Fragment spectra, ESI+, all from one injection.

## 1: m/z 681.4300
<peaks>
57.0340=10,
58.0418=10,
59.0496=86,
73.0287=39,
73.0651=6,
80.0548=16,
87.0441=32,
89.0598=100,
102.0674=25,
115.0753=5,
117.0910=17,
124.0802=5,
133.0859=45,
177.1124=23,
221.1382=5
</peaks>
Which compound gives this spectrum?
Fragments with one fitting formula: 133.0859 C6H13O3+, 117.0910 C6H13O2+, 115.0753 C6H11O2+, 89.0598 C4H9O2+, 87.0441 C4H7O2+, 73.0651 C4H9O+, 73.0287 C3H5O2+, 59.0496 C3H7O+, 57.0340 C3H5O+. Retention 435 s.

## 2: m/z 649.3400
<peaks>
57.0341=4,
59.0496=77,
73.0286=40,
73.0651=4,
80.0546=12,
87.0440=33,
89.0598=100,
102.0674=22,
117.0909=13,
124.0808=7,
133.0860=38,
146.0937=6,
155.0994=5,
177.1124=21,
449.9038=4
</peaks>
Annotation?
Fragments with one fitting formula: 133.0860 C6H13O3+, 117.0909 C6H13O2+, 89.0598 C4H9O2+, 87.0440 C4H7O2+, 73.0286 C3H5O2+, 59.0496 C3H7O+. Tentative formulas, best first: C31H53O14+ (score 0.08, explains 76%). Retention 446 s.

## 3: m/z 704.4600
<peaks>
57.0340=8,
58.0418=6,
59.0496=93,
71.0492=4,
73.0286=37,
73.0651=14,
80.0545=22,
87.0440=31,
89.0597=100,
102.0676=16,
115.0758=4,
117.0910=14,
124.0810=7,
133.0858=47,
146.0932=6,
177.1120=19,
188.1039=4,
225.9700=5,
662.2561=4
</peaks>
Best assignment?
Fragments with one fitting formula: 133.0858 C6H13O3+, 117.0910 C6H13O2+, 89.0597 C4H9O2+, 87.0440 C4H7O2+, 73.0651 C4H9O+, 73.0286 C3H5O2+, 59.0496 C3H7O+, 57.0340 C3H5O+. Tentative formulas, best first: C36H66NO12+ (score 0.08, explains 83%). Retention 441 s.

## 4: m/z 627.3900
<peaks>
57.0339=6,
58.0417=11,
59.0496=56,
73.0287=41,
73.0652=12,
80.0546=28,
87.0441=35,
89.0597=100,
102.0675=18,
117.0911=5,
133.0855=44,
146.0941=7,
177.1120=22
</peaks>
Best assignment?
Fragments with one fitting formula: 89.0597 C4H9O2+, 87.0441 C4H7O2+, 73.0652 C4H9O+, 73.0287 C3H5O2+, 59.0496 C3H7O+, 57.0339 C3H5O+. Tentative formulas, best first: C37H55O8+ (score 0.46, explains 81%). Retention 417 s.

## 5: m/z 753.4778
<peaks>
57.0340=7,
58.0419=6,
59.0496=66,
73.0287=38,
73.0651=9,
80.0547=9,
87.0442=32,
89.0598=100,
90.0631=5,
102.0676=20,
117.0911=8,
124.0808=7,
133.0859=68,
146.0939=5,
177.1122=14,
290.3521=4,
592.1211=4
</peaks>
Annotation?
Tentative formulas, best first: C41H69O12+ (score 0.58, explains 83%). If right, neutral C41H68O12, [M+H]+. If C41H69O12+: assigned ions: 117.0911 C6H13O2+, 87.0442 C4H7O2+, 73.0651 C4H9O+, 73.0287 C3H5O2+, 59.0496 C3H7O+, 57.0340 C3H5O+. Retention 422 s.

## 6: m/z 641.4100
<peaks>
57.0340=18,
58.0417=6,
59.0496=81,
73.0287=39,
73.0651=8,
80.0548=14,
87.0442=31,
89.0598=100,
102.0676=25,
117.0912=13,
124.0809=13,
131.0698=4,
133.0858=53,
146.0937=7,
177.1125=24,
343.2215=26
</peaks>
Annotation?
Fragments with one fitting formula: 133.0858 C6H13O3+, 117.0912 C6H13O2+, 89.0598 C4H9O2+, 87.0442 C4H7O2+, 73.0651 C4H9O+, 73.0287 C3H5O2+, 59.0496 C3H7O+, 57.0340 C3H5O+. Retention 432 s.

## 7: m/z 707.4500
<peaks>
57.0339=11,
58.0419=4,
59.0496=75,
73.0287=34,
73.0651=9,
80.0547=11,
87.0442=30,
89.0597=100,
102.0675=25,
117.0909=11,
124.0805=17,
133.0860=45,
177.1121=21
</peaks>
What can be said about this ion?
Fragments with one fitting formula: 133.0860 C6H13O3+, 117.0909 C6H13O2+, 89.0597 C4H9O2+, 87.0442 C4H7O2+, 73.0651 C4H9O+, 73.0287 C3H5O2+, 59.0496 C3H7O+, 57.0339 C3H5O+. Retention 443 s.

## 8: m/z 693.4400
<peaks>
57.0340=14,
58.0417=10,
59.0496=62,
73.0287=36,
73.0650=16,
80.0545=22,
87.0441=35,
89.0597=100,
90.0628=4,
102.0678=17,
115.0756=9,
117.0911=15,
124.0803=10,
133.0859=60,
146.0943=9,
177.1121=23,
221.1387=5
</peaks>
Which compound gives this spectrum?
Fragments with one fitting formula: 133.0859 C6H13O3+, 117.0911 C6H13O2+, 115.0756 C6H11O2+, 89.0597 C4H9O2+, 87.0441 C4H7O2+, 73.0650 C4H9O+, 73.0287 C3H5O2+, 59.0496 C3H7O+, 57.0340 C3H5O+. Tentative formulas, best first: C35H65O13+ (score 0.13, explains 84%). Retention 426 s.

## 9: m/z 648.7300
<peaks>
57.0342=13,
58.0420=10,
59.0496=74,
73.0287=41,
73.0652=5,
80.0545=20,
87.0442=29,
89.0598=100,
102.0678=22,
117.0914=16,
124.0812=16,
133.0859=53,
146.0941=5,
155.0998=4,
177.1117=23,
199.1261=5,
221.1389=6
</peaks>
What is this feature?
Fragments with one fitting formula: 133.0859 C6H13O3+, 117.0914 C6H13O2+, 89.0598 C4H9O2+, 87.0442 C4H7O2+, 73.0652 C4H9O+, 73.0287 C3H5O2+, 59.0496 C3H7O+, 57.0342 C3H5O+. Retention 430 s.

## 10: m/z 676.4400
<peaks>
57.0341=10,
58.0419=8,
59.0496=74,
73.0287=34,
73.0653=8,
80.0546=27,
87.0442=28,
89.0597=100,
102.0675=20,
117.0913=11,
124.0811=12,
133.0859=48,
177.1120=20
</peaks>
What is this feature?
Fragments with one fitting formula: 133.0859 C6H13O3+, 117.0913 C6H13O2+, 89.0597 C4H9O2+, 87.0442 C4H7O2+, 73.0653 C4H9O+, 73.0287 C3H5O2+, 59.0496 C3H7O+, 57.0341 C3H5O+. Tentative formulas, best first: C38H62NO9+ (score 0.16, explains 80%). Retention 429 s.

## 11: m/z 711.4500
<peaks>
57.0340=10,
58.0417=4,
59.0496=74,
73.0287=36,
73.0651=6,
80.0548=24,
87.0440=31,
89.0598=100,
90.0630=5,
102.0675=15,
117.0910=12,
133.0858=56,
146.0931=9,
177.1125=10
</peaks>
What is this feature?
Fragments with one fitting formula: 133.0858 C6H13O3+, 117.0910 C6H13O2+, 89.0598 C4H9O2+, 87.0440 C4H7O2+, 73.0651 C4H9O+, 73.0287 C3H5O2+, 59.0496 C3H7O+, 57.0340 C3H5O+. Retention 433 s.

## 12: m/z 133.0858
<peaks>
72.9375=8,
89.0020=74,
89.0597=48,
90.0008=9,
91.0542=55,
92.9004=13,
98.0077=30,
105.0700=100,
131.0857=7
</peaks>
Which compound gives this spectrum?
Ion formula C6H13O3+; adduct and structure open. Possibly formed in the source. Much of the strong signal is not assigned to this ion. Retention 427 s.

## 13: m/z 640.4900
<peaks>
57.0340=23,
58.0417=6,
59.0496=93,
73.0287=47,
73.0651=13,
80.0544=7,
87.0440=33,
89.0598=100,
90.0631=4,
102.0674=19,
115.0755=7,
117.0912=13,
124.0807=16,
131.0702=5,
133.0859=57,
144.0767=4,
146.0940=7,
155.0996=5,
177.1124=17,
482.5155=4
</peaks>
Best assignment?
Fragments with one fitting formula: 133.0859 C6H13O3+, 131.0702 C6H11O3+, 117.0912 C6H13O2+, 115.0755 C6H11O2+, 89.0598 C4H9O2+, 87.0440 C4H7O2+, 73.0651 C4H9O+, 73.0287 C3H5O2+, 59.0496 C3H7O+, 57.0340 C3H5O+. Retention 438 s.

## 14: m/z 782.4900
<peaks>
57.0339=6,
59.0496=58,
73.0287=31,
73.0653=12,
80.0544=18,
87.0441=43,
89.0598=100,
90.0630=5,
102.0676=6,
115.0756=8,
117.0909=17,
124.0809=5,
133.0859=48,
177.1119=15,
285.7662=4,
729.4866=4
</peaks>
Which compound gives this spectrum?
Fragments with one fitting formula: 133.0859 C6H13O3+, 117.0909 C6H13O2+, 115.0756 C6H11O2+, 89.0598 C4H9O2+, 87.0441 C4H7O2+, 73.0653 C4H9O+, 73.0287 C3H5O2+, 59.0496 C3H7O+, 57.0339 C3H5O+. Retention 422 s.

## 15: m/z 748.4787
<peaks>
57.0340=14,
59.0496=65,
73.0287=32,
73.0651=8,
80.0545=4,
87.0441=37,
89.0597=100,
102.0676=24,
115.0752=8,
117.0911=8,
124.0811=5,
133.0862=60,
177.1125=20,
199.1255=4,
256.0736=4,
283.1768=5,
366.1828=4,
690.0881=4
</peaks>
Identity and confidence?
Fragments with one fitting formula: 133.0862 C6H13O3+, 117.0911 C6H13O2+, 115.0752 C6H11O2+, 89.0597 C4H9O2+, 87.0441 C4H7O2+, 73.0651 C4H9O+, 73.0287 C3H5O2+, 59.0496 C3H7O+, 57.0340 C3H5O+. Retention 422 s.

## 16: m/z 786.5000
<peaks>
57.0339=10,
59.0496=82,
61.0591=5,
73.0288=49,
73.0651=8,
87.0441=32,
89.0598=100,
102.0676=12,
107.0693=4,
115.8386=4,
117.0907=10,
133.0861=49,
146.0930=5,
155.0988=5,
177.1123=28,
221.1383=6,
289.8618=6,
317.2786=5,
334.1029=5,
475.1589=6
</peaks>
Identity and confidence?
Fragments with one fitting formula: 133.0861 C6H13O3+, 89.0598 C4H9O2+, 87.0441 C4H7O2+, 73.0651 C4H9O+, 73.0288 C3H5O2+, 59.0496 C3H7O+, 57.0339 C3H5O+. Retention 419 s.

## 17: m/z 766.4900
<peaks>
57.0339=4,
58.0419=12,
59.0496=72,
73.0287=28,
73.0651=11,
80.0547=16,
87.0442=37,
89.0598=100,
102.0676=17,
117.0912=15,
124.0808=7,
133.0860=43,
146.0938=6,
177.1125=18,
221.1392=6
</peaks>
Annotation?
Fragments with one fitting formula: 133.0860 C6H13O3+, 117.0912 C6H13O2+, 89.0598 C4H9O2+, 87.0442 C4H7O2+, 73.0651 C4H9O+, 73.0287 C3H5O2+, 59.0496 C3H7O+. Retention 423 s.

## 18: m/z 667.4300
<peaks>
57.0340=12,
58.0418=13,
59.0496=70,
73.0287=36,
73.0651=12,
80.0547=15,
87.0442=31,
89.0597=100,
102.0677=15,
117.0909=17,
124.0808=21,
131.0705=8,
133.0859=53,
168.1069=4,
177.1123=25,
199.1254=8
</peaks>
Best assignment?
Fragments with one fitting formula: 133.0859 C6H13O3+, 131.0705 C6H11O3+, 117.0909 C6H13O2+, 89.0597 C4H9O2+, 87.0442 C4H7O2+, 73.0651 C4H9O+, 73.0287 C3H5O2+, 59.0496 C3H7O+, 57.0340 C3H5O+. Retention 433 s.

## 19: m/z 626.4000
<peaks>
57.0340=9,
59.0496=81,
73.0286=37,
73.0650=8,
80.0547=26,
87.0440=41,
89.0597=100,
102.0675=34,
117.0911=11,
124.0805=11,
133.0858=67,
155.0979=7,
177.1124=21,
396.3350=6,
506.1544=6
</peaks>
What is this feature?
Fragments with one fitting formula: 133.0858 C6H13O3+, 117.0911 C6H13O2+, 89.0597 C4H9O2+, 87.0440 C4H7O2+, 73.0650 C4H9O+, 73.0286 C3H5O2+, 59.0496 C3H7O+, 57.0340 C3H5O+. Tentative formulas, best first: C32H56N3O9+ (score 0.21, explains 82%). Retention 440 s.

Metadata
Species: Mus musculus
Instrument: Q Exactive
Sleep: sleep deprivation
Method: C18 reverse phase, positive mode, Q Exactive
Latitude and longitude as deposited: 42.06 N, 87.67 W
Extract: methanol-water (1:1)
Material: stool
Strain: C57BL/6N
Time: surgery
Treatment: MV
Dataset: ONR Primary - Stool
Keywords: sleep, GNPS, ONR, Stool, Metabolomics
